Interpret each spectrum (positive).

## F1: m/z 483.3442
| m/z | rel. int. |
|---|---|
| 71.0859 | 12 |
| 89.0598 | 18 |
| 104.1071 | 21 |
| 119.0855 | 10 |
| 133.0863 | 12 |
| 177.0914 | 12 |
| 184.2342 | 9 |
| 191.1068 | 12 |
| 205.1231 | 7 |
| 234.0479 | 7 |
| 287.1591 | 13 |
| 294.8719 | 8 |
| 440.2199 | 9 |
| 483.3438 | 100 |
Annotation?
Ion formula C29H48NaO4+; adduct and structure open. This ion alone may not settle the call. It comes off at 5.4 min.

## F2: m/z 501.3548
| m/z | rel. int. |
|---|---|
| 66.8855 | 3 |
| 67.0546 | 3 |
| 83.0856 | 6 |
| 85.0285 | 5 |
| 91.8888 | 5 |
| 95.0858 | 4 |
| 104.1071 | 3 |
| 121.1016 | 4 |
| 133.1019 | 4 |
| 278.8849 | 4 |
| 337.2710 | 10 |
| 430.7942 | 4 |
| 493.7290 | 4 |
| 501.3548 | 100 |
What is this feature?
Tentatively Cc1c(C)c2c(c(C)c1O)CCC(C)(CCCC(C)CCCC(C)(O)CCC(O)C(C)(C)O)O2 or a related isomer (C29H50O5, [M+Na]+). Class: Prenol lipids. This ion alone may not settle the call. Confidence 0.51. It comes off at 5.4 min.
Peaks:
- 67.0546 C5H7+
- 83.0856 C6H11+
- 85.0285 C4H5O2+
- 95.0858 C7H11+
- 121.1016 C9H13+
- 133.1019 C10H13+
- 337.2710 C19H38NaO3+
- 501.3548 C29H50NaO5+ (precursor)

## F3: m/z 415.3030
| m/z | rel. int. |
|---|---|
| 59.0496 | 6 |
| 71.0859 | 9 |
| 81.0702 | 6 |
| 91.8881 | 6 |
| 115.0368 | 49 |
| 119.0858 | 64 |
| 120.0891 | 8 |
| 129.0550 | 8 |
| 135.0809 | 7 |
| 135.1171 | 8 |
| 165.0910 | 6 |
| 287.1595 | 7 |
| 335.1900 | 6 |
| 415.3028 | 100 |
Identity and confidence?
Likely formula C21H44O6 ([M+Na]+, ion C21H44NaO6+). This ion alone may not settle the call. Confidence 0.87. It comes off at 5.4 min.
Peaks:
- 59.0496 C3H7O+
- 71.0859 C5H11+
- 81.0702 C6H9+
- 115.0368 C3H8NaO3+
- 119.0858 C9H11+
- 129.0550 C6H9O3+
- 135.0809 C9H11O+
- 135.1171 C10H15+
- 165.0910 C10H13O2+
- 415.3028 C21H44NaO6+ (precursor)

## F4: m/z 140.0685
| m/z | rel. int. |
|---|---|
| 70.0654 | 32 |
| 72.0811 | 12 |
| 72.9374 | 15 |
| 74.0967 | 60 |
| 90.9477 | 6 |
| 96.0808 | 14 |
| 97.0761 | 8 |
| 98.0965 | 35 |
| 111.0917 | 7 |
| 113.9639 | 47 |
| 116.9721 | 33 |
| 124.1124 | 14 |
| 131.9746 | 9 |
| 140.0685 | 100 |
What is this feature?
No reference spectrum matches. Formula: undetermined. Low-mass fragments fit 72.0811 C4H10N+, 70.0654 C4H8N+. Commonly read as 70.0654 (proline immonium), though other structures fit. It comes off at 5.4 min.

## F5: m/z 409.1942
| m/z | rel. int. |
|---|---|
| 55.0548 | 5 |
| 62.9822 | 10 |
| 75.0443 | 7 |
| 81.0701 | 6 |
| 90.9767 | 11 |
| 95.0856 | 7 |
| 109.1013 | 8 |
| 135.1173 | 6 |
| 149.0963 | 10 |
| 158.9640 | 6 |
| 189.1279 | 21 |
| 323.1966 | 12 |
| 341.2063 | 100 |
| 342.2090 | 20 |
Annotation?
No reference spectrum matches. Formula: undetermined. Low-mass fragments fit 149.0963 C10H13O+, 135.1173 C10H15+, 109.1013 C8H13+, 95.0856 C7H11+, 81.0701 C6H9+, 75.0443 C3H7O2+. It comes off at 5.4 min.

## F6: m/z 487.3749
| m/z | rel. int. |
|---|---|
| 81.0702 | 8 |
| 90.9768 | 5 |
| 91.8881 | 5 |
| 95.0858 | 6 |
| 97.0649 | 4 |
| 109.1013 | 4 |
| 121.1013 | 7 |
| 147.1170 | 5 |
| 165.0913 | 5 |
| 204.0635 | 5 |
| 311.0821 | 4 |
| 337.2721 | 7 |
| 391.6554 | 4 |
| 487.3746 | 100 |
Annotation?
Tentative composition C26H51N2O6+. This ion alone may not settle the call. It comes off at 5.4 min.

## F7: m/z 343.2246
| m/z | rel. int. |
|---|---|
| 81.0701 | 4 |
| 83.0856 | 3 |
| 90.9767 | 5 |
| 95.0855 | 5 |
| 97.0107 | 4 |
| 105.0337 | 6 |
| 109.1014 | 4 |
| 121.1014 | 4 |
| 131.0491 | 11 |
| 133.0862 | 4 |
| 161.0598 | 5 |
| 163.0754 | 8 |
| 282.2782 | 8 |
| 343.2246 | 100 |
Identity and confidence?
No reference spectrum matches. Formula: undetermined. Low-mass fragments fit 133.0862 C6H13O3+, 121.1014 C9H13+, 109.1014 C8H13+, 95.0855 C7H11+, 83.0856 C6H11+, 81.0701 C6H9+. Commonly read as 133.0862 (polyethylene glycol unit), though other structures fit. It comes off at 5.5 min.

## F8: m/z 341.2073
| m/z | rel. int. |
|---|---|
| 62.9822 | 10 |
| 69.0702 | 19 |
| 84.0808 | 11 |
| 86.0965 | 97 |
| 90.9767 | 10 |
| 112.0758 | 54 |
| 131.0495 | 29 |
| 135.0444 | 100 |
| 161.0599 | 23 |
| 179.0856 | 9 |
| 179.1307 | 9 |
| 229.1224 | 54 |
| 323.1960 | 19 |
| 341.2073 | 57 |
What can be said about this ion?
Tentative composition C17H29N2O5+. This spectrum alone may not be enough to confirm it. Confidence 0.65. It comes off at 5.5 min.
Peaks:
- 69.0702 C5H9+
- 84.0808 C5H10N+
- 86.0965 C5H12N+
- 112.0758 C6H10NO+
- 131.0495 C9H7O+
- 135.0444 C8H7O2+
- 161.0599 C10H9O2+
- 179.0856 C14H11+
- 229.1224 C15H17O2+
- 323.1960 C17H27N2O4+ (loss of H2O)
- 341.2073 C17H29N2O5+ (precursor)

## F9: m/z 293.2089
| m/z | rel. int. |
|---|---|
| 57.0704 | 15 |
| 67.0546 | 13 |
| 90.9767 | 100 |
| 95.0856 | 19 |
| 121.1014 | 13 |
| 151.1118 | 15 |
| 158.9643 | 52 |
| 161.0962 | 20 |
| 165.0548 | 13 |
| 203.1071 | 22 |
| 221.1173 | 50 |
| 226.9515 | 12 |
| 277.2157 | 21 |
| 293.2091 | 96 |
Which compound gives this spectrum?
Ion formula C16H30NaO3+; adduct and structure open. This ion alone may not settle the call. Much of the strong signal is not assigned to this ion. It comes off at 5.5 min.

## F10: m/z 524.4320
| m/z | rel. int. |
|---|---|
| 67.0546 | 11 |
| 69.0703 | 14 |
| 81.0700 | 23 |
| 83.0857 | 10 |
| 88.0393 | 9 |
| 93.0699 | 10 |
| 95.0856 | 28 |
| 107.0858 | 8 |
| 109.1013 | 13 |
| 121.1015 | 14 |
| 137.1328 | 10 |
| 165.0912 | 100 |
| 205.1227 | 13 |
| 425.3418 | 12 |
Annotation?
Likely formula C31H54O5 ([M+NH4]+, ion C31H58NO5+). Confidence 0.76. It comes off at 5.5 min.
Peaks:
- 67.0546 C5H7+
- 69.0703 C5H9+
- 81.0700 C6H9+
- 83.0857 C6H11+
- 93.0699 C7H9+
- 95.0856 C7H11+
- 107.0858 C8H11+
- 109.1013 C8H13+
- 121.1015 C9H13+
- 137.1328 C10H17+
- 165.0912 C10H13O2+
- 205.1227 C13H17O2+
- 425.3418 C29H45O2+ (loss of C2H13NO3)

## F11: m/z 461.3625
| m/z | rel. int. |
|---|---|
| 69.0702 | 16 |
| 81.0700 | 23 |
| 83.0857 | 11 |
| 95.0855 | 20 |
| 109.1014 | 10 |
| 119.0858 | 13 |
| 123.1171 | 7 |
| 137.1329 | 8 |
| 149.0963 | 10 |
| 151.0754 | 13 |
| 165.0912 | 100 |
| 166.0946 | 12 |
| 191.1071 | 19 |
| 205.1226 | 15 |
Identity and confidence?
Likely formula C29H48O4 ([M+H]+, ion C29H49O4+). Confidence 0.72. It comes off at 5.5 min.
Peaks:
- 69.0702 C5H9+
- 81.0700 C6H9+
- 83.0857 C6H11+
- 95.0855 C7H11+
- 109.1014 C8H13+
- 119.0858 C9H11+
- 123.1171 C9H15+
- 137.1329 C10H17+
- 149.0963 C10H13O+
- 151.0754 C9H11O2+
- 165.0912 C10H13O2+
- 191.1071 C12H15O2+
- 205.1226 C13H17O2+
Structure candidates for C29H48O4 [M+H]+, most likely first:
- 13'-carboxy-alpha-tocopherol, Cc1c(C)c2c(c(C)c1O)CCC(C)(CCCC(C)CCCC(C)CCCC(C)C(=O)O)O2 (0.29)
- other (0.71)

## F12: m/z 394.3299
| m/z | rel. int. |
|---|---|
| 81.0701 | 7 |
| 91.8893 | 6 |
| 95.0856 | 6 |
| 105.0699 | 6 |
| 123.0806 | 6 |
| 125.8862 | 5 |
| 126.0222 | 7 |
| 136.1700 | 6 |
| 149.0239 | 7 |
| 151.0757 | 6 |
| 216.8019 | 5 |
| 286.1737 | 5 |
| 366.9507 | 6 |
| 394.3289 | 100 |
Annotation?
Tentative composition C22H45NNaO3+. This ion alone may not settle the call. It comes off at 5.5 min.

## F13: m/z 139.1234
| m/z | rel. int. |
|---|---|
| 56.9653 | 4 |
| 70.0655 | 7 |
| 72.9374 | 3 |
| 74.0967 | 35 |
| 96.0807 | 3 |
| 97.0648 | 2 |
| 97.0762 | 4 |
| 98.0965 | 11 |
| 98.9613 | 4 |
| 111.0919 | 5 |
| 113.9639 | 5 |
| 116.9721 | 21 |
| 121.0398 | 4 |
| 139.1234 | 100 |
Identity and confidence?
Tentative composition C8H15N2+. This spectrum alone may not be enough to confirm it. Confidence 0.78. It comes off at 5.5 min.
Peaks:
- 70.0655 C4H8N+ (loss of C4H7N)
- 74.0967 C4H12N+ (loss of C4H3N)
- 96.0807 C6H10N+ (loss of C2H5N)
- 97.0762 C5H9N2+ (loss of C3H6)
- 98.0965 C6H12N+ (loss of C2H3N)
- 111.0919 C6H11N2+ (loss of C2H4)
- 139.1234 C8H15N2+ (precursor)

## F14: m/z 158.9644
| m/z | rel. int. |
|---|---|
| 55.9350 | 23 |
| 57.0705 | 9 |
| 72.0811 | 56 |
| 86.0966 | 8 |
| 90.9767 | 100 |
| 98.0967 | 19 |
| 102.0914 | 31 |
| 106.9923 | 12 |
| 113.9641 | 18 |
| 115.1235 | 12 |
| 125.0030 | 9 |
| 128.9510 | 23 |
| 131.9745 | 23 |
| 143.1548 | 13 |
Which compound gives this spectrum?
Likely inorganic or metal-containing ion. This scan alone may not settle the call. Confidence 0.78. It comes off at 5.6 min.

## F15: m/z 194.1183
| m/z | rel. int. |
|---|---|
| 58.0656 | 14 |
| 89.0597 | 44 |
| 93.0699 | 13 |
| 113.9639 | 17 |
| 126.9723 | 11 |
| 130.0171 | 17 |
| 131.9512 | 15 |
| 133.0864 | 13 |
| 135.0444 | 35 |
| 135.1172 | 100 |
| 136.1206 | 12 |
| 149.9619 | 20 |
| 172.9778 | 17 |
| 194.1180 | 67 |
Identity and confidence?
Tentative composition C11H16NO2+. This scan alone may not settle the call. Confidence 0.70. It comes off at 5.6 min.
Peaks:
- 58.0656 C3H8N+
- 93.0699 C7H9+
- 135.0444 C8H7O2+ (loss of C3H9N)
- 135.1172 C10H15+ (loss of CHNO2)
- 194.1180 C11H16NO2+ (precursor)
Structure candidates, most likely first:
- (3-carboxyphenyl)methyl-trimethylazanium, C[N+](C)(C)Cc1cccc(C(=O)O)c1 as [M]+ (0.21)
- (4-carboxyphenyl)methyl-trimethylazanium, C[N+](C)(C)Cc1ccc(C(=O)O)cc1 as [M]+ (0.11)
- 1,3-Benzodioxolylbutanamine, CCC(N)Cc1ccc2c(c1)OCO2 as [M+H]+ (0.05)
- other (0.63)

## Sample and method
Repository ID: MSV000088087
